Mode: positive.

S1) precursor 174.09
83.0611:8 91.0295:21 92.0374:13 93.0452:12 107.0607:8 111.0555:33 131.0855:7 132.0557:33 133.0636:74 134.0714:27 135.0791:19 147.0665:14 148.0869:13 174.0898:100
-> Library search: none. No formula scored well. Low-mass fragments fit 147.0665 C7H7N4+, 134.0714 C7H8N3+, 132.0557 C7H6N3+, 131.0855 C10H11+, 107.0607 C6H7N2+, 83.0611 C4H7N2+. Retention 607 s.

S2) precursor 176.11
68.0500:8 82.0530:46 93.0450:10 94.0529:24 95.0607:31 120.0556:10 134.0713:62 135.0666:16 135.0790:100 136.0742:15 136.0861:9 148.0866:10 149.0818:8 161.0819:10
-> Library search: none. No formula scored well. Retention 608 s.

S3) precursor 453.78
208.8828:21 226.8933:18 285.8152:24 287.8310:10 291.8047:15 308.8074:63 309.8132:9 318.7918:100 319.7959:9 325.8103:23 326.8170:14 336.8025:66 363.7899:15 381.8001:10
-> Likely inorganic or metal-containing ion. (p = 0.80). Retention 609 s.

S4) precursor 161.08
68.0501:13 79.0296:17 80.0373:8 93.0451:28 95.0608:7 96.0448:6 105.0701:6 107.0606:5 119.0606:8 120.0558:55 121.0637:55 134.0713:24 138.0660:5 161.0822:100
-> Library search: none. No formula scored well. Low-mass fragments fit 107.0606 C6H7N2+, 96.0448 C5H6NO+, 95.0608 C5H7N2+, 93.0451 C5H5N2+, 79.0296 C4H3N2+, 68.0501 C4H6N+. Retention 609 s.

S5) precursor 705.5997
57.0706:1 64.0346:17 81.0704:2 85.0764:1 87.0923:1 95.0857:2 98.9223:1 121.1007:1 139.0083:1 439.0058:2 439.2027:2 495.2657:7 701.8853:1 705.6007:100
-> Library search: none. No formula scored well. Low-mass fragments fit 95.0857 C7H11+, 87.0923 C4H11N2+, 85.0764 C4H9N2+, 81.0704 C6H9+. Retention 609 s.

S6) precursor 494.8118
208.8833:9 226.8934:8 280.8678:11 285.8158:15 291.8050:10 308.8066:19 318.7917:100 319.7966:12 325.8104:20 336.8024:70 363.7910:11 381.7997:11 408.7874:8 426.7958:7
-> Likely inorganic or metal-containing ion. (p = 0.80). Retention 609 s.

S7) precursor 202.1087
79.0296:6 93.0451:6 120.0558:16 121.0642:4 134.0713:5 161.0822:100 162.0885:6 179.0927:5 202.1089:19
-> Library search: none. No formula scored well. Low-mass fragments fit 161.0822 C8H9N4+, 120.0558 C6H6N3+, 93.0451 C5H5N2+, 79.0296 C4H3N2+. Retention 609 s.

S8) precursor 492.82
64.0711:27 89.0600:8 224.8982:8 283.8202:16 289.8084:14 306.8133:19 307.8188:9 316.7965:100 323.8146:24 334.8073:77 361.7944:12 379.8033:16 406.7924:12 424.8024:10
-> Likely inorganic or metal-containing ion. (p = 0.80). Retention 610 s.

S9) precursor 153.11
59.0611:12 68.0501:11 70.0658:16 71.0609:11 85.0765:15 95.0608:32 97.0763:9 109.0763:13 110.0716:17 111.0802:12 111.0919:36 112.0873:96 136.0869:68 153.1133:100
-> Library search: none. No formula scored well. Low-mass fragments fit 85.0765 C4H9N2+, 71.0609 C3H7N2+, 70.0658 C4H8N+. Retention 610 s.

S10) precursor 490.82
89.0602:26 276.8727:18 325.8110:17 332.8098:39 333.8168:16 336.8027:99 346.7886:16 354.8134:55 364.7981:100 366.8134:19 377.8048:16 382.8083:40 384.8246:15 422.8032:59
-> Likely inorganic or metal-containing ion. (p = 0.80). Retention 610 s.

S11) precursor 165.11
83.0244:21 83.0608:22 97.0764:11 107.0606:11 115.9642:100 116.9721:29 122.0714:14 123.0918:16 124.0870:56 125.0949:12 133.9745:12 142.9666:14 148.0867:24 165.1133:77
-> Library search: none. No formula scored well. Low-mass fragments fit 97.0764 C5H9N2+, 83.0608 C4H7N2+. Retention 610 s.

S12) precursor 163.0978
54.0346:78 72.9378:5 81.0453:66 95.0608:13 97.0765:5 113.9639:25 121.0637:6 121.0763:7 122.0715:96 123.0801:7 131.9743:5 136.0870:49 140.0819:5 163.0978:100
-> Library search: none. No formula scored well. Low-mass fragments fit 136.0870 C7H10N3+, 122.0715 C6H8N3+, 121.0763 C7H9N2+, 97.0765 C5H9N2+, 95.0608 C5H7N2+, 81.0453 C4H5N2+. Retention 611 s.

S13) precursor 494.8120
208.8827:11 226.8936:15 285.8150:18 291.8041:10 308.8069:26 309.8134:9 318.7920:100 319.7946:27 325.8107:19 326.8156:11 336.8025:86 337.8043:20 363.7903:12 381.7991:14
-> Likely inorganic or metal-containing ion. (p = 0.80). Retention 611 s.

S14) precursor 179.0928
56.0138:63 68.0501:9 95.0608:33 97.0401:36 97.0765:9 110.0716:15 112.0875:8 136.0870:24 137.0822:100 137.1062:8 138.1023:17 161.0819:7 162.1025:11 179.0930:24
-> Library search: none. No formula scored well. Low-mass fragments fit 137.0822 C6H9N4+, 136.0870 C7H10N3+, 112.0875 C5H10N3+, 110.0716 C5H8N3+, 97.0765 C5H9N2+, 97.0401 C4H5N2O+, 95.0608 C5H7N2+, 68.0501 C4H6N+. Retention 611 s.

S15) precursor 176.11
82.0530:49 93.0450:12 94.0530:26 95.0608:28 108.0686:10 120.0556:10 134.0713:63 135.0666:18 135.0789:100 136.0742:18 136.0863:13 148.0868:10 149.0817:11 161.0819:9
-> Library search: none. No formula scored well. Retention 611 s.

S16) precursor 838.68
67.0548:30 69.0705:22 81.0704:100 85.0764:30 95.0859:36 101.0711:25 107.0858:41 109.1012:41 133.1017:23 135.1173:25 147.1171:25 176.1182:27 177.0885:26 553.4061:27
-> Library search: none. No formula scored well. Low-mass fragments fit 147.1171 C11H15+, 109.1012 C8H13+, 107.0858 C8H11+, 101.0711 C4H9N2O+, 95.0859 C7H11+, 85.0764 C4H9N2+, 81.0704 C6H9+, 69.0705 C5H9+, 67.0548 C5H7+. Retention 612 s.

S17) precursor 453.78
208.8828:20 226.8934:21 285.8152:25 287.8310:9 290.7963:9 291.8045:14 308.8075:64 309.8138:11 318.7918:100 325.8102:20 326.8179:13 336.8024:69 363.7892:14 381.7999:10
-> Likely inorganic or metal-containing ion. (p = 0.80). Retention 612 s.

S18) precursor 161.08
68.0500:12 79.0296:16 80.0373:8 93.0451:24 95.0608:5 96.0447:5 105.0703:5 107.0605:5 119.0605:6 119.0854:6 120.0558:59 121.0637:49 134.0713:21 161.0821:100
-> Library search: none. No formula scored well. Low-mass fragments fit 107.0605 C6H7N2+, 96.0447 C5H6NO+, 95.0608 C5H7N2+, 93.0451 C5H5N2+, 79.0296 C4H3N2+, 68.0500 C4H6N+. Retention 612 s.

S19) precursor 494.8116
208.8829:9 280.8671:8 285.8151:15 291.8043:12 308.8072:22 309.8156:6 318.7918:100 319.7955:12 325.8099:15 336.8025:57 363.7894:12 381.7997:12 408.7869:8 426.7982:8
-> Likely inorganic or metal-containing ion. (p = 0.80). Retention 613 s.

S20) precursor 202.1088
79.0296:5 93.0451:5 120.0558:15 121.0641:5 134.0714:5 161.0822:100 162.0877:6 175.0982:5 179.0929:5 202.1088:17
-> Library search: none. No formula scored well. Low-mass fragments fit 161.0822 C8H9N4+, 120.0558 C6H6N3+, 93.0451 C5H5N2+. Retention 613 s.

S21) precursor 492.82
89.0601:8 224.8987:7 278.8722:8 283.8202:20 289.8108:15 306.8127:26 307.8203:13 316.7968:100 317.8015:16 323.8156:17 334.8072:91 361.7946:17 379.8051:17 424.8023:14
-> Likely inorganic or metal-containing ion. (p = 0.80). Retention 613 s.

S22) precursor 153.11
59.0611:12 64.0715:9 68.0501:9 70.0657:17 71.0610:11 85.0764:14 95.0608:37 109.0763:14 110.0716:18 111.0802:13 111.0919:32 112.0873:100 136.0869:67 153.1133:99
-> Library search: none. No formula scored well. Low-mass fragments fit 85.0764 C4H9N2+, 71.0610 C3H7N2+, 70.0657 C4H8N+. Retention 613 s.

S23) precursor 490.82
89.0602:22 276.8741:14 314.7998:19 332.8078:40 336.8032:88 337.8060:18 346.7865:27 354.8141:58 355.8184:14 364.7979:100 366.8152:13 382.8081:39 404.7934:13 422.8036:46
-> Likely inorganic or metal-containing ion. (p = 0.80). Retention 613 s.

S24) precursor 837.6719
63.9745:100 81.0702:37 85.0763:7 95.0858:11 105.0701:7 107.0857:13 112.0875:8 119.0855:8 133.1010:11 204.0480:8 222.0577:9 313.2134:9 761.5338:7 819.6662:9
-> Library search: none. No formula scored well. Low-mass fragments fit 119.0855 C9H11+, 112.0875 C5H10N3+, 107.0857 C8H11+, 105.0701 C8H9+, 95.0858 C7H11+, 85.0763 C4H9N2+, 81.0702 C6H9+. Retention 614 s.

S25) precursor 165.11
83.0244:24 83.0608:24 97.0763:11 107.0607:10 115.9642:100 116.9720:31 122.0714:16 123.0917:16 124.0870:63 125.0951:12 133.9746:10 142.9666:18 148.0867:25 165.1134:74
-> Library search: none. No formula scored well. Low-mass fragments fit 97.0763 C5H9N2+, 83.0608 C4H7N2+. Retention 614 s.

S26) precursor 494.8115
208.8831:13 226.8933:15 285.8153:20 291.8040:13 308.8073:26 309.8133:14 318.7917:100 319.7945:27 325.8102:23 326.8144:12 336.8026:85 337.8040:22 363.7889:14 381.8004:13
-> Likely inorganic or metal-containing ion. (p = 0.80). Retention 614 s.

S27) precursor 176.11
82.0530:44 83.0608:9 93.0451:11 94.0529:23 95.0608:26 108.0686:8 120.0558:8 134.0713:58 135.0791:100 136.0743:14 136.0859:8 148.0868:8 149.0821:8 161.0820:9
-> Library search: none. No formula scored well. Retention 615 s.

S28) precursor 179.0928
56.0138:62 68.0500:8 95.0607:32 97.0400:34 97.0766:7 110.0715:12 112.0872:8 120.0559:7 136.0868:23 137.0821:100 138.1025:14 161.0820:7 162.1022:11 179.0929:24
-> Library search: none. No formula scored well. Low-mass fragments fit 137.0821 C6H9N4+, 136.0868 C7H10N3+, 120.0559 C6H6N3+, 112.0872 C5H10N3+, 110.0715 C5H8N3+, 97.0766 C5H9N2+, 97.0400 C4H5N2O+, 95.0607 C5H7N2+, 68.0500 C4H6N+. Retention 615 s.

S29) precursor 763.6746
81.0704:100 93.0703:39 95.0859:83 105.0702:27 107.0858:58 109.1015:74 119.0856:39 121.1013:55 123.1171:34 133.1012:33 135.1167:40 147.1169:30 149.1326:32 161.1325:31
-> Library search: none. No formula scored well. Low-mass fragments fit 161.1325 C12H17+, 149.1326 C11H17+, 147.1169 C11H15+, 123.1171 C9H15+, 119.0856 C9H11+, 109.1015 C8H13+, 107.0858 C8H11+, 105.0702 C8H9+, 95.0859 C7H11+, 93.0703 C7H9+, 81.0704 C6H9+. Retention 615 s.

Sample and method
Organism or sample type: Euphorbiaceae
Acquired on: Q-Exactive Plus
Preparation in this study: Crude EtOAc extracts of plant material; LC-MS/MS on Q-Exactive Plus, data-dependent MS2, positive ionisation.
This injection: material: plant crude extract; method: Q-Exactive Plus, ddMS2, positive mode; extract: ethyl acetate; setting: New Caledonia
Title: New Caledonian Euphorbiaceae part2
Repository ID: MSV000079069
